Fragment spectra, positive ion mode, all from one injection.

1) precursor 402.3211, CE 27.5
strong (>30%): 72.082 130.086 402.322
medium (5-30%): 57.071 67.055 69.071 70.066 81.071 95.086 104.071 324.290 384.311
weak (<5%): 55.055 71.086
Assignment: Best ion formula, uncertain: C22H44NO5+. Estimated probability 0.86.
Assigned peaks: 55.055 C4H7+; 57.071 C4H9+; 67.055 C5H7+; 69.071 C5H9+; 70.066 C4H8N+; 71.086 C5H11+; 72.082 C4H10N+; 81.071 C6H9+; 95.086 C7H11+; 104.071 C4H10NO2+; 130.086 C6H12NO2+; 324.290 C20H38NO2+; 384.311 C22H42NO4+; 402.322 precursor

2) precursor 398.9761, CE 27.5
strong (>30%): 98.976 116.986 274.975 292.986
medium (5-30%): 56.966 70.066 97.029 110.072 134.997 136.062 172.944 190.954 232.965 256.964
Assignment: Likely inorganic or metal-containing ion. Estimated probability 0.80.

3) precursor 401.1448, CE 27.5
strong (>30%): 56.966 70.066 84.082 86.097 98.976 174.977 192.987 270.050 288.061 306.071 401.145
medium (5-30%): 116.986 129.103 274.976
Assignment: Low-mass fragments fit 129.103 C6H13N2O+, 86.097 C5H12N+. Possible markers: 86.097 (leucine or isoleucine immonium). No confident formula. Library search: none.

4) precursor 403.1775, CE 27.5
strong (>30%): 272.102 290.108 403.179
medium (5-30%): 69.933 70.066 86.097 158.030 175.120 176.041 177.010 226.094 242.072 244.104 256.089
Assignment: Low-mass fragments fit 86.097 C5H12N+. Possible markers: 86.097 (leucine or isoleucine immonium). No confident formula. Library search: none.

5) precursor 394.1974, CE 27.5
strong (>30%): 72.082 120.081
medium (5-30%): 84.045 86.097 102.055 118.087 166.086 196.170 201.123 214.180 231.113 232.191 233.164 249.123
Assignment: Likely Glu-Val-Phe, CC(C)C(NC(=O)C(N)CCC(=O)O)C(=O)NC(Cc1ccccc1)C(=O)O or a close isomer (C19H27N3O6, [M+H]+). Class: Polypeptides. Estimated probability 0.87.
Possible structures for C19H27N3O6 [M+H]+ (probability): Glu-Phe-Val, CC(C)C(NC(=O)C(Cc1ccccc1)NC(=O)C(N)CCC(=O)O)C(=O)O 11%; Glu-Val-Phe, CC(C)C(NC(=O)C(N)CCC(=O)O)C(=O)NC(Cc1ccccc1)C(=O)O 5%; something else 84%
Assigned peaks: 72.082 C4H10N+; 84.045 C4H6NO+; 86.097 C5H12N+; 102.055 C4H8NO2+; 118.087 C5H12NO2+; 120.081 C8H10N+; 166.086 C9H12NO2+; 196.170 C12H22NO+; 201.123 C9H17N2O3+; 214.180 C12H24NO2+; 231.113 C13H15N2O2+; 249.123 C13H17N2O3+

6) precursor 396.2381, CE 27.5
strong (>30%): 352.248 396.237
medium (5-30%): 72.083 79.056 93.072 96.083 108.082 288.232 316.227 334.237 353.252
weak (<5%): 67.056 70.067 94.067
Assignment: Losses from the precursor: CO2 to 352.248. Formula candidates: C21H34NO6+ (score 0.73, explains 32%). If right, neutral C21H33NO6, [M+H]+. Assuming C21H34NO6+: fragment formulas: 352.248 C20H34NO4+, 334.237 C20H32NO3+, 288.232 C19H30NO+. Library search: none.

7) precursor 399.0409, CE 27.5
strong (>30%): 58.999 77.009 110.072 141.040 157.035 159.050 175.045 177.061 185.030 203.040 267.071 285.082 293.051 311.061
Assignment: Low-mass fragments fit 110.072 C5H8N3+. Possible markers: 110.072 (histidine immonium). No confident formula. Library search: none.

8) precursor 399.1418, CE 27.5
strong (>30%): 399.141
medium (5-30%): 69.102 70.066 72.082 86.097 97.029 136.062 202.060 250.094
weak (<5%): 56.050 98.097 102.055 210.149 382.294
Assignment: Low-mass fragments fit 136.062 C5H6N5+, 102.055 C4H8NO2+, 98.097 C6H12N+, 97.029 C5H5O2+, 86.097 C5H12N+. Possible markers: 136.062 (protonated adenine), 86.097 (leucine or isoleucine immonium). No confident formula. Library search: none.

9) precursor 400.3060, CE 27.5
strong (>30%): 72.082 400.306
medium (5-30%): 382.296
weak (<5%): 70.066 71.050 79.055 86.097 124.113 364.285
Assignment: C22H42NO5+; most likely C22H41NO5 as [M+H]+. No structure assigned. Estimated probability 0.88.
Assigned peaks: 70.066 C4H8N+; 71.050 C4H7O+; 72.082 C4H10N+; 79.055 C6H7+; 382.296 C22H40NO4+; 400.306 precursor

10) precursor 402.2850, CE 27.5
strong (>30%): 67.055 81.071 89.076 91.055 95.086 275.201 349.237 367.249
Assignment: Best ion formula, uncertain: C21H40NO6+. Estimated probability 0.74.
Assigned peaks: 67.055 C5H7+; 81.071 C6H9+; 91.055 C7H7+; 95.086 C7H11+; 275.201 C18H27O2+; 349.237 C21H33O4+; 367.249 C21H35O5+

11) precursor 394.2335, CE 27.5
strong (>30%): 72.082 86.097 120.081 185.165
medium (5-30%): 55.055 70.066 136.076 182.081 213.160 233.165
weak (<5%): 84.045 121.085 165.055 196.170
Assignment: [M+H]+ of C20H31N3O5; a weak lead is Leu-Val-Tyr, CC(C)CC(N)C(=O)NC(C(=O)NC(Cc1ccc(O)cc1)C(=O)O)C(C)C or something close to it. Estimated probability 0.52.
Possible structures for C20H31N3O5 [M+H]+ (probability): Leu-Val-Tyr, CC(C)CC(N)C(=O)NC(C(=O)NC(Cc1ccc(O)cc1)C(=O)O)C(C)C 41%; Ile-Val-Tyr, CCC(C)C(N)C(=O)NC(C(=O)NC(Cc1ccc(O)cc1)C(=O)O)C(C)C 12%; something else 47%
Assigned peaks: 55.055 C4H7+; 70.066 C4H8N+; 72.082 C4H10N+; 86.097 C5H12N+; 120.081 C8H10N+; 136.076 C8H10NO+; 165.055 C9H9O3+; 182.081 C9H12NO3+; 185.165 C10H21N2O+; 196.170 C12H22NO+; 213.160 C11H21N2O2+; 233.165 C14H21N2O+

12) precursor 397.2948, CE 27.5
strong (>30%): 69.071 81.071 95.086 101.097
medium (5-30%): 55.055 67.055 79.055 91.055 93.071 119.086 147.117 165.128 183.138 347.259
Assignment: C23H41O5+; most likely C23H40O5 as [M+H]+. No structure assigned. Estimated probability 0.78.
Assigned peaks: 55.055 C4H7+; 67.055 C5H7+; 69.071 C5H9+; 79.055 C6H7+; 81.071 C6H9+; 91.055 C7H7+; 93.071 C7H9+; 95.086 C7H11+; 101.097 C6H13O+; 119.086 C9H11+; 147.117 C11H15+; 165.128 C11H17O+; 183.138 C11H19O2+; 347.259 C22H35O3+

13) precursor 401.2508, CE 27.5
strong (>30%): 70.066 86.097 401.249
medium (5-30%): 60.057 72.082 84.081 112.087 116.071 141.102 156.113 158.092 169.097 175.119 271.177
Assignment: Low-mass fragments fit 169.097 C8H13N2O2+, 158.092 C6H12N3O2+, 156.113 C7H14N3O+, 141.102 C7H13N2O+, 116.071 C5H10NO2+, 112.087 C5H10N3+, 86.097 C5H12N+, 84.081 C5H10N+. Possible markers: 86.097 (leucine or isoleucine immonium). No confident formula. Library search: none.

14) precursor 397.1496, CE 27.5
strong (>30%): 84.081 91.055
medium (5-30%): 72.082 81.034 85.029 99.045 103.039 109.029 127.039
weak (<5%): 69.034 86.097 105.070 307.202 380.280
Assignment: Low-mass fragments fit 127.039 C6H7O3+, 109.029 C6H5O2+, 103.039 C4H7O3+, 99.045 C5H7O2+, 91.055 C7H7+, 85.029 C4H5O2+, 84.081 C5H10N+. Possible markers: 91.055 (benzyl or tropylium), 84.081 (lysine or pipecolate immonium). No confident formula. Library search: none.

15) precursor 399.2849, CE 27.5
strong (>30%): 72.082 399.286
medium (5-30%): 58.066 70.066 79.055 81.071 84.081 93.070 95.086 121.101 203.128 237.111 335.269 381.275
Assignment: Losses from the precursor: H2O to 381.275, CH2O2 + H2O to 335.269. Low-mass fragments fit 121.101 C9H13+, 95.086 C7H11+, 93.070 C7H9+, 84.081 C5H10N+, 81.071 C6H9+, 79.055 C6H7+. No confident formula. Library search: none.

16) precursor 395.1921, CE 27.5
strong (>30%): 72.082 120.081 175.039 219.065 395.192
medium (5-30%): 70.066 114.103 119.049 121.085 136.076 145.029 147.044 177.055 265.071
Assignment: Low-mass fragments fit 136.076 C8H10NO+, 120.081 C8H10N+, 114.103 C5H12N3+. Possible markers: 136.076 (tyrosine immonium), 120.081 (phenylalanine immonium). Formula candidates: C18H27N4O6+ (score 0.34, explains 82%). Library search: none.

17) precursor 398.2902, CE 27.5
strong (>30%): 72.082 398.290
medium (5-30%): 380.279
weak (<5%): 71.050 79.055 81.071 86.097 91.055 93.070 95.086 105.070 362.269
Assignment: C22H40NO5+; most likely C22H39NO5 as [M+H]+. No structure assigned. Estimated probability 0.84.
Assigned peaks: 72.082 C4H10N+; 91.055 C7H7+; 95.086 C7H11+; 398.290 precursor

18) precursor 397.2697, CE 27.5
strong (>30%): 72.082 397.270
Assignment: Best ion formula, uncertain: C21H37N2O5+. Estimated probability 0.87.
Possible structures for C21H36N2O5 [M+H]+ (probability): O=C(CC1CCC2C(COCC(O)CN2CC2CCOCC2)O1)NCC1CC1 18%; something else 82%
Assigned peaks: 72.082 C4H10N+; 397.270 precursor

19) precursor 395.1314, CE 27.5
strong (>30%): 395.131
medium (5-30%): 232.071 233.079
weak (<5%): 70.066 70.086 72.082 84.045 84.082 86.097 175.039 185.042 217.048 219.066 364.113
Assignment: Losses from the precursor: C6H10O5 to 233.079. Low-mass fragments fit 86.097 C5H12N+, 84.045 C4H6NO+. Possible markers: 86.097 (leucine or isoleucine immonium). No confident formula. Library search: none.

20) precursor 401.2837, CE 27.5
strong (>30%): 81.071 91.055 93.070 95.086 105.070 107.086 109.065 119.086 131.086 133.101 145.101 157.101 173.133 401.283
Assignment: Formula candidates: C29H37O+ (score 0.85, explains 92%). Assuming C29H37O+: fragment formulas: 173.133 C13H17+, 157.101 C12H13+, 145.101 C11H13+, 133.101 C10H13+, 131.086 C10H11+, 119.086 C9H11+, 109.065 C7H9O+, 107.086 C8H11+, 105.070 C8H9+, 95.086 C7H11+, 93.070 C7H9+, 91.055 C7H7+, 81.071 C6H9+. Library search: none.

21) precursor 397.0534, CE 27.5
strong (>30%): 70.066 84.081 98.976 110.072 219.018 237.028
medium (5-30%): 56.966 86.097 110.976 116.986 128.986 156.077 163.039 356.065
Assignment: Low-mass fragments fit 156.077 C6H10N3O2+, 110.072 C5H8N3+, 86.097 C5H12N+, 84.081 C5H10N+. Possible markers: 110.072 (histidine immonium), 86.097 (leucine or isoleucine immonium), 84.081 (lysine or pipecolate immonium). No confident formula. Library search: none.

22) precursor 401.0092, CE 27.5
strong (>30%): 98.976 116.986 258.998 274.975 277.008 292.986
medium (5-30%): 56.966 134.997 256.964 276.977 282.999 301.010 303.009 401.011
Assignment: Probably not a sample metabolite as such: calcium adduct ion, CaC13H15NO9S+. Estimated probability 0.72.

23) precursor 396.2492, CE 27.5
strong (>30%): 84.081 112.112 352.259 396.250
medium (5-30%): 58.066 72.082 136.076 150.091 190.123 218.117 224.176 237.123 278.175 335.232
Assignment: C20H34N3O5+; most likely C20H33N3O5 as [M+H]+. No structure assigned. Estimated probability 0.86.
Assigned peaks: 58.066 C3H8N+; 72.082 C4H10N+; 84.081 C5H10N+; 112.112 C7H14N+; 136.076 C8H10NO+; 150.091 C9H12NO+; 190.123 C12H16NO+; 218.117 C13H16NO2+; 224.176 C12H22N3O+; 237.123 C12H17N2O3+; 278.175 C16H24NO3+; 352.259 C19H34N3O3+; 396.250 precursor

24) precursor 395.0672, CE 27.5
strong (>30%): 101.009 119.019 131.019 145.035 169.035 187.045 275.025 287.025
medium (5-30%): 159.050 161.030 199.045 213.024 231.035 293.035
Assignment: Formula candidates: C18H16N2NaO5S+ (score 0.23, explains 94%). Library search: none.

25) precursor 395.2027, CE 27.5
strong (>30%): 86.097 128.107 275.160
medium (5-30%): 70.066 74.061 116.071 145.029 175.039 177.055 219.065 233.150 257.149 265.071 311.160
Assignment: Best ion formula, uncertain: C16H31N2O9+. Estimated probability 0.64.
Assigned peaks: 70.066 C4H8N+; 74.061 C3H8NO+; 86.097 C5H12N+; 116.071 C5H10NO2+; 128.107 C7H14NO+; 145.029 C9H5O2+; 175.039 C10H7O3+; 177.055 C10H9O3+; 233.150 C10H21N2O4+; 275.160 C12H23N2O5+; 311.160 C15H23N2O5+

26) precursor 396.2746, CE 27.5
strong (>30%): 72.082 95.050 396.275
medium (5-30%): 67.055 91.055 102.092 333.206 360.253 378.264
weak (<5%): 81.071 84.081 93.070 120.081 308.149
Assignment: Best ion formula, uncertain: C22H38NO5+. Estimated probability 0.85.
Assigned peaks: 67.055 C5H7+; 72.082 C4H10N+; 81.071 C6H9+; 84.081 C5H10N+; 91.055 C7H7+; 93.070 C7H9+; 95.050 C6H7O+; 102.092 C5H12NO+; 120.081 C8H10N+; 333.206 C20H29O4+; 360.253 C22H34NO3+; 378.264 C22H36NO4+; 396.275 precursor

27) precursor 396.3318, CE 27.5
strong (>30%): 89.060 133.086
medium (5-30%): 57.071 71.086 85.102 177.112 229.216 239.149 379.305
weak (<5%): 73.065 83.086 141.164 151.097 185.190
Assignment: [M+NH4]+ of C20H42O6; a weak lead is 2-[2-[2-[2-(2-decoxyethoxy)ethoxy]ethoxy]ethoxy]ethanol, CCCCCCCCCCOCCOCCOCCOCCOCCO or something close to it. Estimated probability 0.53.
Possible structures for C20H42O6 [M+NH4]+ (probability): 2-[2-[2-[2-(2-decoxyethoxy)ethoxy]ethoxy]ethoxy]ethanol, CCCCCCCCCCOCCOCCOCCOCCOCCO 53%; CCCCC(C)CCCCOCCOCCOCCOCCOCCO 6%; CCCCCCC(C)CCOCCOCCOCCOCCOCCO 5%; CC(C)CCCCCCCOCCOCCOCCOCCOCCO 4%; CCCCCC(C)CCCOCCOCCOCCOCCOCCO 4%; something else 28%
Assigned peaks: 57.071 C4H9+; 71.086 C5H11+; 83.086 C6H11+; 85.102 C6H13+; 89.060 C4H9O2+; 133.086 C6H13O3+; 141.164 C10H21+; 151.097 C6H15O4+; 177.112 C8H17O4+; 239.149 C10H23O6+; 379.305 C20H43O6+

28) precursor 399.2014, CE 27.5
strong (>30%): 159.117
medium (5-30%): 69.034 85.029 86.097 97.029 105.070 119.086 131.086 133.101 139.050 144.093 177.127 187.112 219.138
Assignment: Losses from the precursor: C6H12O6 to 219.138. Low-mass fragments fit 159.117 C12H15+, 139.050 C6H7N2O2+, 133.101 C10H13+, 131.086 C10H11+, 119.086 C9H11+, 105.070 C8H9+, 97.029 C5H5O2+, 86.097 C5H12N+, 85.029 C4H5O2+. Possible markers: 86.097 (leucine or isoleucine immonium). No confident formula. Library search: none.

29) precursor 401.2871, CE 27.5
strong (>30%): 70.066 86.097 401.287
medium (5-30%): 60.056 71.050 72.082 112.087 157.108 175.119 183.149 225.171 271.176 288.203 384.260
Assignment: [M+H]+ of C18H36N6O4; a weak lead is Arg-Ile-Ile, CCC(C)C(NC(=O)C(NC(=O)C(N)CCCN=C(N)N)C(C)CC)C(=O)O or something close to it. Estimated probability 0.52.
Possible structures for C18H36N6O4 [M+H]+ (probability): Arg-Ile-Ile, CCC(C)C(NC(=O)C(NC(=O)C(N)CCCN=C(N)N)C(C)CC)C(=O)O 11%; Arg-Leu-Leu, CC(C)CC(NC(=O)C(CC(C)C)NC(=O)C(N)CCCN=C(N)N)C(=O)O 5%; Arg-Leu-Ile, CCC(C)C(NC(=O)C(CC(C)C)NC(=O)C(N)CCCN=C(N)N)C(=O)O 4%; something else 80%
Assigned peaks: 70.066 C4H8N+; 71.050 C4H7O+; 72.082 C4H10N+; 86.097 C5H12N+; 112.087 C5H10N3+; 157.108 C6H13N4O+; 175.119 C6H15N4O2+; 183.149 C10H19N2O+; 225.171 C11H21N4O+; 288.203 C12H26N5O3+; 384.260 C18H34N5O4+; 401.287 precursor
